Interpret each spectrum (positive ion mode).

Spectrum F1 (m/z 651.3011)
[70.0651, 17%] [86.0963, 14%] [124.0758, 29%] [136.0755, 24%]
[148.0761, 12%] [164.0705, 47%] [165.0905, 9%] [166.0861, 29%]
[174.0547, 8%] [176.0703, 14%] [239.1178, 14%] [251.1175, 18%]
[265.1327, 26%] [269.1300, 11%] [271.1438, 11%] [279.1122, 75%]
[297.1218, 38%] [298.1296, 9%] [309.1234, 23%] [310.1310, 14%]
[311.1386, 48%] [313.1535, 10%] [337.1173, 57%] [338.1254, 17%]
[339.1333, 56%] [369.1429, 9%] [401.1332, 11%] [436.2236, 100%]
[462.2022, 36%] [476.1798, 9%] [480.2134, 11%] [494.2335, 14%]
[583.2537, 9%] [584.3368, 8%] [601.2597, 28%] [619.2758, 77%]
C34H43N4O9+; most likely C34H42N4O9 as [M+H]+. No structure assigned. A better scan would help confirm this. Retention time: 5.0 min.

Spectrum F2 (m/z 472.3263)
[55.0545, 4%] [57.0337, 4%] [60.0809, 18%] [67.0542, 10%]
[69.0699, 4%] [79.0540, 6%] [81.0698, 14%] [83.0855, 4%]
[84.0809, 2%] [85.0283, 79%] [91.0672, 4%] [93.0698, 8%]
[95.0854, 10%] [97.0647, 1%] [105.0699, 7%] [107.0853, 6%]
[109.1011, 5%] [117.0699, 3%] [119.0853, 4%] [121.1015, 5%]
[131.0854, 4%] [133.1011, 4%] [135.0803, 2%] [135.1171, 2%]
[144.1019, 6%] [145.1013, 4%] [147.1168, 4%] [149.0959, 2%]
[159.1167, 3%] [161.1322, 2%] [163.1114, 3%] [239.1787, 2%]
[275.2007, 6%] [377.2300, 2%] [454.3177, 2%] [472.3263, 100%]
C25H46NO7+; most likely C25H45NO7 as [M+H]+. No structure assigned. Retention time: 5.0 min.

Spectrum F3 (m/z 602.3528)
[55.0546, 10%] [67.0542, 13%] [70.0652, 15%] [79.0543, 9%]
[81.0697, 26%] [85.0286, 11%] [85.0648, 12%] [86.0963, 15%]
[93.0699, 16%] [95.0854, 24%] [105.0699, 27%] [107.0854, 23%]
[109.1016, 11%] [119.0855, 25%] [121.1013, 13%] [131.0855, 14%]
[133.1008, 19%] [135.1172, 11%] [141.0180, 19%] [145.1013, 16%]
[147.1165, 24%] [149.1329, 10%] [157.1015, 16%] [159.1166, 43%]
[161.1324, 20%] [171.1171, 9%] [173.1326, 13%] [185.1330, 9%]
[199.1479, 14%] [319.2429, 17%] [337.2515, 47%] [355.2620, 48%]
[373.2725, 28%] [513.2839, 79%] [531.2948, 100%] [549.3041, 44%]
Tentatively choloyl-24-O-(beta-glucuronate), CC(CCC(=O)OC1OC(C(=O)O)C(O)C(O)C1O)C1CCC2C3C(O)CC4CC(O)CCC4(C)C3CC(O)C12C or a related isomer (C30H48O11, [M+NH4]+). Likely class: Steroids and steroid derivatives. Retention time: 5.1 min.
Chance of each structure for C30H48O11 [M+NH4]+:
choloyl-24-O-(beta-glucuronate), CC(CCC(=O)OC1OC(C(=O)O)C(O)C(O)C1O)C1CCC2C3C(O)CC4CC(O)CCC4(C)C3CC(O)C12C: 16%
Cholic acid glucuronide, CC(CCC(=O)O)C1CCC2C3C(O)CC4CC(OC5OC(C(=O)O)C(O)C(O)C5O)CCC4(C)C3CC(O)C12C: 5%
something else: 79%

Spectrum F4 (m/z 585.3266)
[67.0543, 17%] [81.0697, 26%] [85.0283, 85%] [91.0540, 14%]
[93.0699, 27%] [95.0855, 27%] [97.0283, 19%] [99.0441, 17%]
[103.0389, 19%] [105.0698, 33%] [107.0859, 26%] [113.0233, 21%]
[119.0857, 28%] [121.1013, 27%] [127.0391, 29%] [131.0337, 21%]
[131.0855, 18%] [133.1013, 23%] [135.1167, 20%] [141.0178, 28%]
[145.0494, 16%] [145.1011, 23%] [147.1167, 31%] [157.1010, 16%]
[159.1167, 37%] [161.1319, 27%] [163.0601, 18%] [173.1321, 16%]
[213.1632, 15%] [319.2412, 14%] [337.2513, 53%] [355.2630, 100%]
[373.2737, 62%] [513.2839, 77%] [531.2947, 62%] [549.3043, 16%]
Likely Cholic acid glucuronide, CC(CCC(=O)O)C1CCC2C3C(O)CC4CC(OC5OC(C(=O)O)C(O)C(O)C5O)CCC4(C)C3CC(O)C12C or a close isomer (C30H48O11, [M+H]+). Likely class: Steroids and steroid derivatives. Retention time: 5.1 min.

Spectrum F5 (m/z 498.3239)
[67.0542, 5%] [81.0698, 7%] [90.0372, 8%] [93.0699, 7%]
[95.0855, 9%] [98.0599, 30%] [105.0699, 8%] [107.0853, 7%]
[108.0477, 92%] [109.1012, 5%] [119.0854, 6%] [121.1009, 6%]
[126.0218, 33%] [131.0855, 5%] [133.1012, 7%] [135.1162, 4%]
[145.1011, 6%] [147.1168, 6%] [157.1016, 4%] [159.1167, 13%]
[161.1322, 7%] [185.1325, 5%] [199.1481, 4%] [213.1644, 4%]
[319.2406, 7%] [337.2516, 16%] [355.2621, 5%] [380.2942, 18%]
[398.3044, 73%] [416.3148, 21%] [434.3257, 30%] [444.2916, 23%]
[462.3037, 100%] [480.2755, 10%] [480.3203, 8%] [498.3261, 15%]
C27H48NO5S+; most likely C27H47NO5S as [M+H]+. No structure assigned. Retention time: 5.1 min.
Chance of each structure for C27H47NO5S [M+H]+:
CC(CCC(=O)NCCS(C)=O)C1CCC2C3C(O)C(O)C4CC(O)CCC4(C)C3CCC12C (in silico): 17%
CC(CCC(=O)NCCS(C)=O)C1CCC2C3C(O)CC4CC(O)CCC4(C)C3CC(O)C12C: 5%
something else: 78%

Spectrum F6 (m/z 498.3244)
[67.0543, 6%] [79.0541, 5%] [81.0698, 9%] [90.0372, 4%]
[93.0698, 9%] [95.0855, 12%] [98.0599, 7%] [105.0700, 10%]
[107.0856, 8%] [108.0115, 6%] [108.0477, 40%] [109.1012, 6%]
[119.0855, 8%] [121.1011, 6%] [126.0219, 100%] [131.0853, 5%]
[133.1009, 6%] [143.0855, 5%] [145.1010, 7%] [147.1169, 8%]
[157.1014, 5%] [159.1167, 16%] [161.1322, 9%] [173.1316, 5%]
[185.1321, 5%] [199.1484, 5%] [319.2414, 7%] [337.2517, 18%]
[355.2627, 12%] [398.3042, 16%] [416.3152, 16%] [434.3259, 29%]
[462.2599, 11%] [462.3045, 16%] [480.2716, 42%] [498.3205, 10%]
C27H48NO5S+; most likely C27H47NO5S as [M+H]+. No structure assigned. Likely class: Steroids and steroid derivatives. Retention time: 5.2 min.
Chance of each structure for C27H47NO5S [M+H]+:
CC(CCC(=O)NCCS(C)=O)C1CCC2C3C(O)C(O)C4CC(O)CCC4(C)C3CCC12C (in silico): 17%
CC(CCC(=O)NCCS(C)=O)C1CCC2C3C(O)CC4CC(O)CCC4(C)C3CC(O)C12C: 5%
something else: 78%

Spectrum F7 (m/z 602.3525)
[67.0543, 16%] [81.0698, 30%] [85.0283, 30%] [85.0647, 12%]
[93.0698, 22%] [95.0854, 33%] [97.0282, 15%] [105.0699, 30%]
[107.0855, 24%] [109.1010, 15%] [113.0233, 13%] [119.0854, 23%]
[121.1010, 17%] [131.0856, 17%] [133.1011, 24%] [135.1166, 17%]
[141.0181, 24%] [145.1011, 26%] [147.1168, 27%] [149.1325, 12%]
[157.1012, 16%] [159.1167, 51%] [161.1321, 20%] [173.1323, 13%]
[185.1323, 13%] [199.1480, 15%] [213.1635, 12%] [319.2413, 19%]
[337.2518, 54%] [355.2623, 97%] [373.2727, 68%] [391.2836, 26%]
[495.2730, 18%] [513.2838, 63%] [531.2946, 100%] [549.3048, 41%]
Tentatively choloyl-24-O-(beta-glucuronate), CC(CCC(=O)OC1OC(C(=O)O)C(O)C(O)C1O)C1CCC2C3C(O)CC4CC(O)CCC4(C)C3CC(O)C12C or a related isomer (C30H48O11, [M+NH4]+). Likely class: Steroids and steroid derivatives. Retention time: 5.2 min.
Chance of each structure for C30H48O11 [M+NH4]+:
choloyl-24-O-(beta-glucuronate), CC(CCC(=O)OC1OC(C(=O)O)C(O)C(O)C1O)C1CCC2C3C(O)CC4CC(O)CCC4(C)C3CC(O)C12C: 16%
Cholic acid glucuronide, CC(CCC(=O)O)C1CCC2C3C(O)CC4CC(OC5OC(C(=O)O)C(O)C(O)C5O)CCC4(C)C3CC(O)C12C: 5%
something else: 79%

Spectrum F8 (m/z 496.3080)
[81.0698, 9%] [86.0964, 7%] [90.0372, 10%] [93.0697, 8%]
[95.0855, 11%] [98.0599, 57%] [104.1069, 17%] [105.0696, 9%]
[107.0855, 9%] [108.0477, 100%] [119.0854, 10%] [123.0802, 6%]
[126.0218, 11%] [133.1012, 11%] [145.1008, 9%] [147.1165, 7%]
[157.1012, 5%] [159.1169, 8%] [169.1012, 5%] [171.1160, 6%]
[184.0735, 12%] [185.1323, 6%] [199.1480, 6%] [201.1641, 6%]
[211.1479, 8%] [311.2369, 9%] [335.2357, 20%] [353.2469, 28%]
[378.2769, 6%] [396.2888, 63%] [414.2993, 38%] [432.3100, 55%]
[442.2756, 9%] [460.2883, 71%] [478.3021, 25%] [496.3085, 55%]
C27H46NO5S+; most likely C27H45NO5S as [M+H]+. No structure assigned. Likely class: Steroids and steroid derivatives. Retention time: 5.2 min.
Chance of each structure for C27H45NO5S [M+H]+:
CC(CCC(=O)NCCS(C)=O)C1CCC2C3C(=O)CC4CC(O)CCC4(C)C3CC(O)C12C: 30%
something else: 70%

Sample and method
Sample origin: Mus musculus
MS platform: Q Exactive
This injection: material: cecum; extract: 70% methanol
Title: BAAT knockout mouse metabolome
Tags: Mouse, bile acid, BAAT
